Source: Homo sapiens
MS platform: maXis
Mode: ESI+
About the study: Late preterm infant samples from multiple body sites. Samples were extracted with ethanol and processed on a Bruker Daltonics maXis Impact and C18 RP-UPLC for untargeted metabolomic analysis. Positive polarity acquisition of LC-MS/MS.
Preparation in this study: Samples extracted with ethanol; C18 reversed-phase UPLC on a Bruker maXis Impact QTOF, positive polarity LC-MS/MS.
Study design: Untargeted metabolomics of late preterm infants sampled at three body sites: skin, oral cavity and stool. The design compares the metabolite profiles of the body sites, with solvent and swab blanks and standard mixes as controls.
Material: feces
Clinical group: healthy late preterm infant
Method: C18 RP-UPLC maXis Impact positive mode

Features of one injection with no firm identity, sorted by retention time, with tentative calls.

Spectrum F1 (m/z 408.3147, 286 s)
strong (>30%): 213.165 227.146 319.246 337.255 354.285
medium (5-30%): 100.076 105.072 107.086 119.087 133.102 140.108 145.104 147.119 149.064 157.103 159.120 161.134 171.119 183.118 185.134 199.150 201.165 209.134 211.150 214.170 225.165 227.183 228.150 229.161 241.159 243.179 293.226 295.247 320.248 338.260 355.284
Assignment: Mass differences fit 3 H2O to 354.285. By mass alone: 107.086 C8H11+. Formula: undetermined. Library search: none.

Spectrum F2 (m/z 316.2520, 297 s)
strong (>30%): 105.034 [C7H5O+] 149.061 [C9H9O2+ (loss of C8H25NO2)]
medium (5-30%): 85.029 [C4H5O2+] 150.065 316.251 [C17H34NO4+ precursor]
weak (<5%): 106.038 144.103 [C7H14NO2+ (loss of C10H20O2)] 257.179
Assignment: Tentative composition C17H34NO4+.

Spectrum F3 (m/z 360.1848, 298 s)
strong (>30%): 105.034 [C7H5O+] 163.076 [C10H11O2+ (loss of C10H15NO3)]
medium (5-30%): 85.030 [C4H5O2+] 106.037 164.080
weak (<5%): 215.023 285.065
Assignment: Tentatively Di(propylene glycol) dibenzoate, CC(COCC(C)OC(=O)c1ccccc1)OC(=O)c1ccccc1 (C20H22O5, [M+NH4]+). Likely class: Benzene and substituted derivatives.
Chance of each structure for C20H22O5 [M+NH4]+: Di(propylene glycol) dibenzoate, CC(COCC(C)OC(=O)c1ccccc1)OC(=O)c1ccccc1 (0.63); 2-(2-benzoyloxypropoxy)propyl benzoate, CC(COC(=O)c1ccccc1)OCC(C)OC(=O)c1ccccc1 (0.14); 2-(1-benzoyloxypropan-2-yloxy)propyl benzoate, CC(COC(=O)c1ccccc1)OC(C)COC(=O)c1ccccc1 (0.06); 3-(3-benzoyloxypropoxy)propyl benzoate, O=C(OCCCOCCCOC(=O)c1ccccc1)c1ccccc1 (0.04); not listed (0.13)

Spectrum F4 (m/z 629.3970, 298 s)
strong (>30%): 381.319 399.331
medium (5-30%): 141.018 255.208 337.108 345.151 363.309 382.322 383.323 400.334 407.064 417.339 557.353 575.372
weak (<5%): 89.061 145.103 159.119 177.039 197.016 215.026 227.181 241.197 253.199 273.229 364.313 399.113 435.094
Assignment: Tentative composition C33H57O11+. This scan alone may not settle the call.

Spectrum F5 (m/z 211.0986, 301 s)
strong (>30%): 105.035 [C7H5O+ benzoyl] 149.061 [C9H9O2+ (*CCOC(=O)c1ccccc1)]
medium (5-30%): 95.048 [C6H7O+ (loss of C5H8O3)] 106.041 131.005
weak (<5%): 150.065 199.048
Assignment: [M+H]+ of C11H14O4, probably 2-(2-Hydroxyethoxy)ethyl benzoate, O=C(OCCOCCO)c1ccccc1. Likely class: Benzene and substituted derivatives.
Chance of each structure for C11H14O4 [M+H]+: 2-(2-Hydroxyethoxy)ethyl benzoate, O=C(OCCOCCO)c1ccccc1 (0.75); not listed (0.25)

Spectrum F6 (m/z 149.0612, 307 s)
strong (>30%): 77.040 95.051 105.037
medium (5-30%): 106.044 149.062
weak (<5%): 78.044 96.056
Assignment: The ion is C9H9O2+. This scan alone may not settle the call. Much of the strong signal is not assigned to this ion.

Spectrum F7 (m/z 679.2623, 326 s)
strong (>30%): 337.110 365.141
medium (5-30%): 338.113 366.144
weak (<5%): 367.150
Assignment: Ranked ion formulas (unconfirmed): C33H43O15+, score 0.41. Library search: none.

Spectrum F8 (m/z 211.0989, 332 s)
strong (>30%): 105.034 [C7H5O+ benzoyl] 149.061 [C9H9O2+ (*CCOC(=O)c1ccccc1)]
medium (5-30%): 77.040 [C6H5+ phenyl] 95.052 106.038
weak (<5%): 149.011
Assignment: [M+H]+ of C11H14O4, probably 2-(2-Hydroxyethoxy)ethyl benzoate, O=C(OCCOCCO)c1ccccc1. Likely class: Benzene and substituted derivatives.
Chance of each structure for C11H14O4 [M+H]+: 2-(2-Hydroxyethoxy)ethyl benzoate, O=C(OCCOCCO)c1ccccc1 (0.74); not listed (0.26)

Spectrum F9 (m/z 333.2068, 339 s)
strong (>30%): 105.035 [C7H5O+] 149.061 [C9H9O2+ (loss of C11H20O2)]
medium (5-30%): 150.065
weak (<5%): 106.037 149.017 197.015 215.025 265.135
Assignment: Tentative composition C20H29O4+. This scan alone may not settle the call.

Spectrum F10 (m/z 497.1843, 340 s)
strong (>30%): 497.185 [C25H30NaO9+ precursor]
medium (5-30%): 149.061 [C9H9O2+] 215.028 233.082 285.068 337.113 381.098 [C19H18NaO7+ (loss of C6H12O2)] 382.108
weak (<5%): 234.086 389.096
Assignment: Ion C25H30NaO9+, likely [M+Na]+ of C25H30O9; structure open. This scan alone may not settle the call.

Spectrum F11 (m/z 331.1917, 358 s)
strong (>30%): 149.062 [C9H9O2+ (loss of C9H19NaO2)]
medium (5-30%): 105.035 [C7H5O+] 150.064
weak (<5%): 197.013 215.026
Assignment: Tentatively 2-(2-heptoxyethoxy)ethyl benzoate, CCCCCCCOCCOCCOC(=O)c1ccccc1 (C18H28O4, [M+Na]+).
Chance of each structure for C18H28O4 [M+Na]+: 2-(2-heptoxyethoxy)ethyl benzoate, CCCCCCCOCCOCCOC(=O)c1ccccc1 (0.58); not listed (0.42)

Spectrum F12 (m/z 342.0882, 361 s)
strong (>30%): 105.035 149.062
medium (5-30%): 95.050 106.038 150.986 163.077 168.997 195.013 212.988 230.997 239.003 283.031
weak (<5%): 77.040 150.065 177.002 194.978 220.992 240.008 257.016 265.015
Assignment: Ranked ion formulas (unconfirmed): C10H21N3O6PS+, score 0.40; C11H21ClN3O5S+, score 0.36. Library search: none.

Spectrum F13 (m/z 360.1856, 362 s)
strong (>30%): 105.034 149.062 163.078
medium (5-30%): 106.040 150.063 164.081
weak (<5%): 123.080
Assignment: Tentative composition C20H26NO5+. This scan alone may not settle the call. Much of the strong signal is not assigned to this ion.

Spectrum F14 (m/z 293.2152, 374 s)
strong (>30%): 293.214 [C18H29O3+ precursor]
medium (5-30%): 95.051 [C6H7O+ (loss of C12H22O2)] 105.035 [C7H5O+ (loss of C11H24O2)] 151.113 [C10H15O+ (loss of C8H14O2)] 165.129 [C11H17O+ (loss of C7H12O2)] 197.016 215.024
weak (<5%): 97.104 107.051 [C7H7O+ (loss of C11H22O2)] 121.068 121.103 [C9H13+ (loss of C9H16O3)] 131.004 149.098 [C10H13O+ (loss of C8H16O2)] 160.995 223.136 275.205
Assignment: The ion is C18H29O3+. This scan alone may not settle the call.
Chance of each structure for C18H28O3 [M+H]+: FA 18:4+1O, CCC=CCC1C(=O)C=CC1CCCCCCCC(=O)O (0.05); 8-[5-[(E)-hex-1-enyl]furan-2-yl]octanoic acid, CCCCC=Cc1ccc(CCCCCCCC(=O)O)o1 (0.04); not listed (0.91)

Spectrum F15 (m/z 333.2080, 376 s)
strong (>30%): 149.062 [C9H9O2+ (loss of C9H21NaO2)]
medium (5-30%): 105.035 [C7H5O+] 150.064 215.026
weak (<5%): 106.039 149.019 197.016 233.076
Assignment: Ion C18H30NaO4+, likely [M+Na]+ of C18H30O4; structure open. Another ion of the same compound would help confirm this.

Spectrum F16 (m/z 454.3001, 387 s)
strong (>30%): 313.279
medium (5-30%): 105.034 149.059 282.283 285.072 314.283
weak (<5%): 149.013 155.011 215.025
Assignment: Probably LPE 16:0, C21H44NO7P, as [M+H]+. Much of the strong signal is not assigned to this ion.
